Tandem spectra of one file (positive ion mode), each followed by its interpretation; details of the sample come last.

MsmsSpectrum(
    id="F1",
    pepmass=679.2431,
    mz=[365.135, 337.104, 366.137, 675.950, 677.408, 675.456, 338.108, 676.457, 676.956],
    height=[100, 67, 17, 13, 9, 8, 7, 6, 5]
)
Formula candidates: C23H44N4O17P+, score 0.13. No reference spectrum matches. RT = 8.8 min

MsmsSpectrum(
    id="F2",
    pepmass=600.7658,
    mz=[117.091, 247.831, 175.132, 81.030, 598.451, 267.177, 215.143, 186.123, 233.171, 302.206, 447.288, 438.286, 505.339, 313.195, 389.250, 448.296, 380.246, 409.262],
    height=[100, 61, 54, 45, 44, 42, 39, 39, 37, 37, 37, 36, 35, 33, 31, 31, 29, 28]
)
By mass alone: 117.091 C6H13O2+. No confident formula. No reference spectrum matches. RT = 9.4 min

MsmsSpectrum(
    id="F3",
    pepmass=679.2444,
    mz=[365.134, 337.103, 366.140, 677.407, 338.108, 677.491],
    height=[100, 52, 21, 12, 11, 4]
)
Ion formula probably C35H35N8O5S+. This scan alone may not settle the call. RT = 9.4 min.
Chance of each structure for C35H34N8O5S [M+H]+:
  [C-]#[N+]C(=Cc1cc2c(s1)-c1ccc(N(C)CCOC(=O)NCc3ccc(COc4nc(N)nc5nc[nH]c45)cc3)cc1C2(C)C)C(=O)OC (13%)
  COC(=O)C(C#N)=Cc1cc2c(s1)-c1ccc(N(C)CCOC(=O)NCc3ccc(COc4nc(N)nc5nc[nH]c45)cc3)cc1C2(C)C (7%)
  none of these (80%)

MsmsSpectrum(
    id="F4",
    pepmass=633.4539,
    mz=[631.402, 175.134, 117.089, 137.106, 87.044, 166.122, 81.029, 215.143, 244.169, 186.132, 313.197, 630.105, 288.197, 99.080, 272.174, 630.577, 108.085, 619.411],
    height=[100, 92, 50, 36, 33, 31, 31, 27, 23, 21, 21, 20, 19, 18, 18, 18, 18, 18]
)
By mass alone: 99.080 C6H11O+, 87.044 C4H7O2+. No confident formula. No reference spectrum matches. RT = 9.7 min

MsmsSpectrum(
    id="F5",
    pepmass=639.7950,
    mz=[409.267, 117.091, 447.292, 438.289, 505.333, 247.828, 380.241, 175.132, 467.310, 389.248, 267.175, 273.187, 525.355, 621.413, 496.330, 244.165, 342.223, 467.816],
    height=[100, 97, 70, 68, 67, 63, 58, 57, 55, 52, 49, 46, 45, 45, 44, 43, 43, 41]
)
By mass alone: 117.091 C6H13O2+. No confident formula. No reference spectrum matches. RT = 9.8 min

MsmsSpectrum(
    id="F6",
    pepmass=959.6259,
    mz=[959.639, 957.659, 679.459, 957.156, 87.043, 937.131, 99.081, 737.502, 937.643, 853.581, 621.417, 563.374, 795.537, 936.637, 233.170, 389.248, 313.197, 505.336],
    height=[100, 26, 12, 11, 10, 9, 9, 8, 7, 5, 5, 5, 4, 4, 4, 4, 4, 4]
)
By mass alone: 99.081 C6H11O+, 87.043 C4H7O2+. No confident formula. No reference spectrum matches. RT = 9.9 min

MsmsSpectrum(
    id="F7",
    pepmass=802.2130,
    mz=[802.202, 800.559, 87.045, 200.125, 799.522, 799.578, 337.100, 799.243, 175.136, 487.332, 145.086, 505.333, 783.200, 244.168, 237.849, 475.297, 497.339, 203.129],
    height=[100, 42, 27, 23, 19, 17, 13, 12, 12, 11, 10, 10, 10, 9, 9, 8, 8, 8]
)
By mass alone: 87.045 C4H7O2+. No confident formula. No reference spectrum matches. RT = 10.1 min

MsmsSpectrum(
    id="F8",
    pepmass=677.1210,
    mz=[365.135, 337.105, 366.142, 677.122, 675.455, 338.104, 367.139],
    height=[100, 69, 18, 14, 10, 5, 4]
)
No confident formula. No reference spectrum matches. RT = 10.2 min

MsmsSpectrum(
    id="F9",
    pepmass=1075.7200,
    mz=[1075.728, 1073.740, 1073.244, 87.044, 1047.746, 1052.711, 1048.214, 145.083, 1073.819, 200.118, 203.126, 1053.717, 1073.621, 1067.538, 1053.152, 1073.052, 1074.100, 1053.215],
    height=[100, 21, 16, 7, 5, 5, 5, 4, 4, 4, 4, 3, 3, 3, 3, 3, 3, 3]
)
By mass alone: 87.044 C4H7O2+. No confident formula. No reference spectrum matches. RT = 10.7 min

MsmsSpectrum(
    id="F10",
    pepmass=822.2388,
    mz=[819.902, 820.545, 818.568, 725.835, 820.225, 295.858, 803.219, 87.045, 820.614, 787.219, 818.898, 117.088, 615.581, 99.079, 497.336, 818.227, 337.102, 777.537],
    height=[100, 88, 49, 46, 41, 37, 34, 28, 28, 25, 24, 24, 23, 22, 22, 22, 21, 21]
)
By mass alone: 87.045 C4H7O2+. No confident formula. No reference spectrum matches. RT = 10.9 min

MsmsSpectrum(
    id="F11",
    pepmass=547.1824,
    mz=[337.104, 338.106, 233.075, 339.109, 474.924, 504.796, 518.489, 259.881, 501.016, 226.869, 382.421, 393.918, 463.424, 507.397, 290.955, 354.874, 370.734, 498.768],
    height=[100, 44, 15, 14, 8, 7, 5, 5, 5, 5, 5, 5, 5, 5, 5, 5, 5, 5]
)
Ion formula probably C27H31O12+. This scan alone may not settle the call. RT = 11.7 min.
Chance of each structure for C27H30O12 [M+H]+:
  COc1cc(C2Oc3c(OC)cc(C=CC(=O)OC4CC(O)(C(=O)O)CC(O)C4O)cc3C2CO)ccc1O (14%)
  COc1cc(C2Oc3c(OC)cc(C=CC(=O)OC4C(O)CC(O)(C(=O)O)CC4O)cc3C2CO)ccc1O (3%)
  none of these (83%)

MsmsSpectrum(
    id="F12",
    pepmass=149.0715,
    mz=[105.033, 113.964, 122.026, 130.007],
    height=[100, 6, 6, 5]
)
Ion formula probably C8H9N2O+. RT = 12.5 min

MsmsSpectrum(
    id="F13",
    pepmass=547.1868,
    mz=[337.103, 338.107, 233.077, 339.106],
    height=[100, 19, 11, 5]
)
Ion formula probably C30H31N2O6S+. This scan alone may not settle the call. RT = 12.7 min

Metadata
Sample origin: Homo sapiens
Instrument: maXis
Material: feces
Dataset: Danone fermentation study
Tags: fecal, fermentation, fermented foods
